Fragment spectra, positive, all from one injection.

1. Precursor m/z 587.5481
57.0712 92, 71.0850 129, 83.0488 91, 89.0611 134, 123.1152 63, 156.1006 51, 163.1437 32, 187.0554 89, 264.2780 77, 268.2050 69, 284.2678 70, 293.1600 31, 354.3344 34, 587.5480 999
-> Ion formula C36H72N2NaO2+; adduct and structure open. Another ion of the same compound would help confirm this. RT = 9.5 min

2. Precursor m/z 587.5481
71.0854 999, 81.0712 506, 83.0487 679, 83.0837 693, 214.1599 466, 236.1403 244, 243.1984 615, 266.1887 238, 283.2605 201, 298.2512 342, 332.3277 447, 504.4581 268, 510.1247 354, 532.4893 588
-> Tentative composition C36H72N2NaO2+. Another ion of the same compound would help confirm this. RT = 9.5 min

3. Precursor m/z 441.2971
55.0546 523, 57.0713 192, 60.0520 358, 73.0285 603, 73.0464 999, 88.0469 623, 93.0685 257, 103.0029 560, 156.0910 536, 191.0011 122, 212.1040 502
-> Ion C26H42NaO4+, likely [M+Na]+ of C26H42O4; structure open. Likely class: Benzene and substituted derivatives. This scan alone may not settle the call. (p = 0.75). RT = 9.6 min.
Possible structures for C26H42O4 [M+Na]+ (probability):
  Diisononyl phthalate, CC(C)CCCCCCOC(=O)c1ccccc1C(=O)OCCCCCCC(C)C 0.35
  Bis(3,5,5-trimethylhexyl) phthalate, CC(CCOC(=O)c1ccccc1C(=O)OCCC(C)CC(C)(C)C)CC(C)(C)C 0.04
  Dinonyl phthalate, CCCCCCCCCOC(=O)c1ccccc1C(=O)OCCCCCCCCC 0.03
  2-O-(4-methyloctyl) 1-O-nonyl benzene-1,2-dicarboxylate, CCCCCCCCCOC(=O)c1ccccc1C(=O)OCCCC(C)CCCC 0.03
  none of these 0.55
Assigned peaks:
  55.0546 C4H7+
  73.0285 C3H5O2+
  103.0029 C3H3O4+
  212.1040 C11H16O4+•

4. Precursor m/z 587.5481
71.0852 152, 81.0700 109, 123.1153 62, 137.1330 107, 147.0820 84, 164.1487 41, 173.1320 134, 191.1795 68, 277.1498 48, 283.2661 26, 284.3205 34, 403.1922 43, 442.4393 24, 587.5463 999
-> Tentative composition C36H72N2NaO2+. Another ion of the same compound would help confirm this. (p = 0.85). RT = 9.6 min.
Assigned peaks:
  71.0852 C5H11+
  81.0700 C6H9+
  137.1330 C10H17+
  173.1320 C13H17+
  191.1795 C14H23+
  442.4393 C29H57NNa+
  587.5463 C36H72N2NaO2+ precursor

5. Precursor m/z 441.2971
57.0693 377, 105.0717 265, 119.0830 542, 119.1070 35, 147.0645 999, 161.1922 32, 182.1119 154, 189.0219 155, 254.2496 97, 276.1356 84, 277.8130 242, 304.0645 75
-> Tentative composition C26H42NaO4+. Likely class: Benzene and substituted derivatives. This scan alone may not settle the call. (p = 0.85). RT = 9.6 min.
Possible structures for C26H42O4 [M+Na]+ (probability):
  Diisononyl phthalate, CC(C)CCCCCCOC(=O)c1ccccc1C(=O)OCCCCCCC(C)C 0.24
  Bis(3,5,5-trimethylhexyl) phthalate, CC(CCOC(=O)c1ccccc1C(=O)OCCC(C)CC(C)(C)C)CC(C)(C)C 0.06
  bis(2,5-dimethylheptyl) benzene-1,2-dicarboxylate, CCC(C)CCC(C)COC(=O)c1ccccc1C(=O)OCC(C)CCC(C)CC 0.03
  CCC(C)CCCCCOC(=O)c1ccccc1C(=O)OCC(C)CCC(C)CC 0.03
  CCCCC(CC)CCOC(=O)c1ccccc1C(=O)OCC(C)CCC(C)CC 0.03
  none of these 0.61
Assigned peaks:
  57.0693 C4H9+
  147.0645 C6H11O4+

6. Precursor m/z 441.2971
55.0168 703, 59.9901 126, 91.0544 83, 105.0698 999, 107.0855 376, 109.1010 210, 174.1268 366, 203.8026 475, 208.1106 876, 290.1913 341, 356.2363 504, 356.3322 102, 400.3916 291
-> Tentatively Maxacalcitol, C=C1C(=CC=C2CCCC3(C)C2CCC3C(C)OCCC(C)(C)O)CC(O)CC1O or a related isomer (C26H42O4, [M+Na]+). RT = 9.6 min

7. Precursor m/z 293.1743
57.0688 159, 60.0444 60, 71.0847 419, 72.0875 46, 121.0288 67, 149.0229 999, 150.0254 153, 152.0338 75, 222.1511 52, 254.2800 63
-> Ion C17H25O4+, likely [M+H]+ of C17H24O4; structure open. Likely class: Benzene and substituted derivatives. This scan alone may not settle the call. (p = 0.92). RT = 9.6 min.
Possible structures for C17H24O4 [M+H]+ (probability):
  monoisononyl phthalate, CC(C)CCCCCCOC(=O)c1ccccc1C(=O)O 0.12
  1-O-butyl 2-O-pentyl benzene-1,2-dicarboxylate, CCCCCOC(=O)c1ccccc1C(=O)OCCCC 0.07
  2-nonoxycarbonylbenzoic acid, CCCCCCCCCOC(=O)c1ccccc1C(=O)O 0.04
  none of these 0.77
Assigned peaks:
  71.0847 C5H11+
  121.0288 C7H5O2+
  149.0229 C8H5O3+

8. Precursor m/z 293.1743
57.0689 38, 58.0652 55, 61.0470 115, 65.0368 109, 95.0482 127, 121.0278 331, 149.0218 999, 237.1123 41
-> Ion formula C17H25O4+; adduct and structure open. This scan alone may not settle the call. Some main peaks are unassigned, so the spectrum may be mixed. RT = 9.6 min

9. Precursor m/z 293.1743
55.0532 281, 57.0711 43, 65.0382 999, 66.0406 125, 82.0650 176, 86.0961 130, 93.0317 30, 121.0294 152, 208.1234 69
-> Fragments with one fitting formula: 86.0961 C5H12N+, 82.0650 C5H8N+, 65.0382 C5H5+. No formula scored well. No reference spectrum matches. RT = 9.6 min

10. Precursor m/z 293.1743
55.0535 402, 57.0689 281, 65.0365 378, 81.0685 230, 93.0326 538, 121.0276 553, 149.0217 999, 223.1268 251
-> Tentative composition C17H25O4+. This scan alone may not settle the call. RT = 9.6 min

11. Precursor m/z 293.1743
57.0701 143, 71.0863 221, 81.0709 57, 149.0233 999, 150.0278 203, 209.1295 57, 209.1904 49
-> Tentatively 2-nonoxycarbonylbenzoic acid, CCCCCCCCCOC(=O)c1ccccc1C(=O)O or a related isomer (C17H24O4, [M+H]+). Likely class: Benzene and substituted derivatives. (p = 0.52). RT = 9.6 min.
Possible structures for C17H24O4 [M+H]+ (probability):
  monoisononyl phthalate, CC(C)CCCCCCOC(=O)c1ccccc1C(=O)O 0.18
  2-nonoxycarbonylbenzoic acid, CCCCCCCCCOC(=O)c1ccccc1C(=O)O 0.17
  none of these 0.65
Assigned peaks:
  57.0701 C4H9+
  71.0863 C5H11+
  149.0233 C8H5O3+
  209.1904 C14H25O+

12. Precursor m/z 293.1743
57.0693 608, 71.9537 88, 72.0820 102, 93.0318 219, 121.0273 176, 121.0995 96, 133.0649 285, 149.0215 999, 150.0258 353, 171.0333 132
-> Ion formula C17H25O4+; adduct and structure open. This scan alone may not settle the call. Some main peaks are unassigned, so the spectrum may be mixed. RT = 9.6 min

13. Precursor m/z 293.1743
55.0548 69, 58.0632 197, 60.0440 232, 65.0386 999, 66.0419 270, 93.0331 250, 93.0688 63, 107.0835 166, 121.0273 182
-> Ion C17H25O4+, likely [M+H]+ of C17H24O4; structure open. This scan alone may not settle the call. (p = 0.75). RT = 9.6 min.
Possible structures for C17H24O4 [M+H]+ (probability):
  2-nonoxycarbonylbenzoic acid, CCCCCCCCCOC(=O)c1ccccc1C(=O)O 0.21
  monoisononyl phthalate, CC(C)CCCCCCOC(=O)c1ccccc1C(=O)O 0.11
  1-O-butyl 2-O-pentyl benzene-1,2-dicarboxylate, CCCCCOC(=O)c1ccccc1C(=O)OCCCC 0.06
  2-(2-methyloctoxycarbonyl)benzoic acid, CCCCCCC(C)COC(=O)c1ccccc1C(=O)O 0.05
  none of these 0.57
Assigned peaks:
  55.0548 C4H7+
  65.0386 C5H5+
  93.0331 C6H5O+

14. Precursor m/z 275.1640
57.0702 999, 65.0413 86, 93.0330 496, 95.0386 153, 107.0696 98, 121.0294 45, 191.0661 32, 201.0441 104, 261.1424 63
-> Tentative composition C17H23O3+. (p = 0.70). RT = 9.7 min.
Assigned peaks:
  57.0702 C4H9+
  93.0330 C6H5O+
  107.0696 C4H11O3+

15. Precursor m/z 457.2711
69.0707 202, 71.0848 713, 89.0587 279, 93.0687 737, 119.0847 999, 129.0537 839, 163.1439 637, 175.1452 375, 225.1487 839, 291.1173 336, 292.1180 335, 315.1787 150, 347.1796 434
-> Likely Aculeatins B, CCCCCCCCCCCCCC1CC(O)CC2(CCC3(C=CC(=O)C=C3)O2)O1 or a close isomer (C26H42O4, [M+K]+). (p = 0.72). RT = 9.7 min.
Assigned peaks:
  69.0707 C5H9+
  71.0848 C5H11+
  119.0847 C9H11+
  129.0537 C6H9O3+
  225.1487 C13H21O3+

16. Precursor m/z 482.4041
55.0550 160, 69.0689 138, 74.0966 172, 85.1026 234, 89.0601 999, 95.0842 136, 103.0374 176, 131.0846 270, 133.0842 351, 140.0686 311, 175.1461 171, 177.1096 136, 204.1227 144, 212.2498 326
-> Ion C25H56NO7+, likely [M+NH4]+ of C25H52O7; structure open. Likely class: Organooxygen compounds. This scan alone may not settle the call. (p = 0.83). RT = 9.7 min.
Possible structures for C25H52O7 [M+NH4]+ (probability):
  CCCCCCCCCCCCCOCCOCCOCCOCCOCCOCCO 0.27
  CCCCCCCCCCCC(C)OCCOCCOCCOCCOCCOCCO (in silico) 0.03
  none of these 0.70
Assigned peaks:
  55.0550 C4H7+
  69.0689 C5H9+
  131.0846 C10H11+
  204.1227 C9H18NO4+

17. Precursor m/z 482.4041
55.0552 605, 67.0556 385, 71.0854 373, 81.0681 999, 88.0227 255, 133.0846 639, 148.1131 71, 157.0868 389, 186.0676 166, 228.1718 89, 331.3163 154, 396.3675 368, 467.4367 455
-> Tentative composition C25H56NO7+. This scan alone may not settle the call. RT = 9.7 min

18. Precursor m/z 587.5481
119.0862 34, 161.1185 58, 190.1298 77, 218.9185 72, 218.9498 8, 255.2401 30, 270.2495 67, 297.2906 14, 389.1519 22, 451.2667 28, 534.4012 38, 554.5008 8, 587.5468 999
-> Ion formula C36H72N2NaO2+; adduct and structure open. Another ion of the same compound would help confirm this. RT = 9.7 min

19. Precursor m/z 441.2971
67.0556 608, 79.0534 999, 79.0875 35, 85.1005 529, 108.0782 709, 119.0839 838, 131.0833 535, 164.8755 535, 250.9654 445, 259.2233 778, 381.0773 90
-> Tentative composition C26H42NaO4+. This scan alone may not settle the call. RT = 9.7 min

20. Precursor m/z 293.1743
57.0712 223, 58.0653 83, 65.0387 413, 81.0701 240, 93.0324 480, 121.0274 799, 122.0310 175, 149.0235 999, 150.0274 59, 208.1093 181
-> Tentatively 2-nonoxycarbonylbenzoic acid, CCCCCCCCCOC(=O)c1ccccc1C(=O)O or a related isomer (C17H24O4, [M+H]+). Likely class: Benzene and substituted derivatives. (p = 0.50). RT = 9.7 min.
Possible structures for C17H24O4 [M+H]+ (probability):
  monoisononyl phthalate, CC(C)CCCCCCOC(=O)c1ccccc1C(=O)O 0.12
  2-nonoxycarbonylbenzoic acid, CCCCCCCCCOC(=O)c1ccccc1C(=O)O 0.08
  none of these 0.80
Assigned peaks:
  65.0387 C5H5+
  81.0701 C6H9+
  121.0274 C7H5O2+
  149.0235 C8H5O3+
  208.1093 C12H16O3+•

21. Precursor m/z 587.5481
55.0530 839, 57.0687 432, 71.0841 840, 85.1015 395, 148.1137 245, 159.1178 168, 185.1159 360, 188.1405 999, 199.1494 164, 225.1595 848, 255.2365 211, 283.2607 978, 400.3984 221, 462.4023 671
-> Tentative composition C36H72N2NaO2+. Another ion of the same compound would help confirm this. RT = 9.7 min

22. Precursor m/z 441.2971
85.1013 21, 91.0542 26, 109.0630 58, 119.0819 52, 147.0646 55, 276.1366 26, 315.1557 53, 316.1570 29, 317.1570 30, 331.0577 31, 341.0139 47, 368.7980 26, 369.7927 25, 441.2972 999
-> Tentative composition C26H42NaO4+. RT = 9.8 min

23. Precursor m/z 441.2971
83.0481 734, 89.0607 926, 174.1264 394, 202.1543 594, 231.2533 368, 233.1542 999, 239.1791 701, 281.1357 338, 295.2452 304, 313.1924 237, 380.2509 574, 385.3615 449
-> Tentative composition C26H42NaO4+. This scan alone may not settle the call. RT = 9.8 min

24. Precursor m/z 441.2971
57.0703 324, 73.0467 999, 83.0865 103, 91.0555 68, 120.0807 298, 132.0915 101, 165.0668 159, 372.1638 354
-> Fragments with one fitting formula: 120.0807 C8H10N+, 57.0703 C4H9+. Possible markers: 120.0807 (phenylalanine immonium). No formula scored well. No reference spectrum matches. RT = 9.8 min

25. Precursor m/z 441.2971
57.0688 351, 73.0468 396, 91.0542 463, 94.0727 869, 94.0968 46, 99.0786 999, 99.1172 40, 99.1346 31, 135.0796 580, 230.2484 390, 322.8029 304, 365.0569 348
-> Tentative composition C26H42NaO4+. This scan alone may not settle the call. Some main peaks are unassigned, so the spectrum may be mixed. RT = 9.8 min

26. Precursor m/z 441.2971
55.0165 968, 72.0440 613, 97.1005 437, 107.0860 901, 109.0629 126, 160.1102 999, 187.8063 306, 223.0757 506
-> [M+Na]+ of C26H42O4; best candidate, uncertain: Maxacalcitol, C=C1C(=CC=C2CCCC3(C)C2CCC3C(C)OCCC(C)(C)O)CC(O)CC1O. (p = 0.64). RT = 9.8 min.
Possible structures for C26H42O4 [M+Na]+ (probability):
  Maxacalcitol, C=C1C(=CC=C2CCCC3(C)C2CCC3C(C)OCCC(C)(C)O)CC(O)CC1O 0.64
  none of these 0.36
Assigned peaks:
  97.1005 C7H13+
  107.0860 C8H11+
  109.0629 C5H10NaO+

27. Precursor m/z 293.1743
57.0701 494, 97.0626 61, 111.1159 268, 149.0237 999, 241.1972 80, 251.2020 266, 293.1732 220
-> Tentative composition C17H25O4+. (p = 0.77). RT = 9.8 min.
Possible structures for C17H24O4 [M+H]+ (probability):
  monoisononyl phthalate, CC(C)CCCCCCOC(=O)c1ccccc1C(=O)O 0.22
  2-(2-methyloctoxycarbonyl)benzoic acid, CCCCCCC(C)COC(=O)c1ccccc1C(=O)O 0.04
  2-(7-methyloctan-2-yloxycarbonyl)benzoic acid, CC(C)CCCCC(C)OC(=O)c1ccccc1C(=O)O 0.04
  2-nonoxycarbonylbenzoic acid, CCCCCCCCCOC(=O)c1ccccc1C(=O)O 0.04
  none of these 0.66
Assigned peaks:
  57.0701 C4H9+
  111.1159 C8H15+
  149.0237 C8H5O3+
  293.1732 C17H25O4+ precursor

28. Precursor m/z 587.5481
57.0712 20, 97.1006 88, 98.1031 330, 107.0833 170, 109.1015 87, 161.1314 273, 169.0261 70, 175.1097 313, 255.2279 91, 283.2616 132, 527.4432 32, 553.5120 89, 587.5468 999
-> Ion C36H72N2NaO2+, likely [M+Na]+ of C36H72N2O2; structure open. Another ion of the same compound would help confirm this. (p = 0.72). RT = 9.8 min.
Assigned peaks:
  97.1006 C7H13+
  109.1015 C8H13+
  161.1314 C12H17+
  175.1097 C10H16NaO+
  283.2616 C18H35O2+
  587.5468 C36H72N2NaO2+ precursor

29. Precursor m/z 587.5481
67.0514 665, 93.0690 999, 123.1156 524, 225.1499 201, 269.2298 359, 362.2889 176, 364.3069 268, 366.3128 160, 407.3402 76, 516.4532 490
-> Ion C36H72N2NaO2+, likely [M+Na]+ of C36H72N2O2; structure open. Another ion of the same compound would help confirm this. (p = 0.70). RT = 9.8 min.
Assigned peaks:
  93.0690 C7H9+

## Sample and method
Species: Tunicata
Acquired on: 6545 Q-TOF LC/MS
Preparation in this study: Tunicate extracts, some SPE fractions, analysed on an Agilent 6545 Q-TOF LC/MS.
Method: Agilent 6545 Q-TOF LC/MS
Material: tunicate
Title: South African Tunicate 2018 collection in Algoa Bay
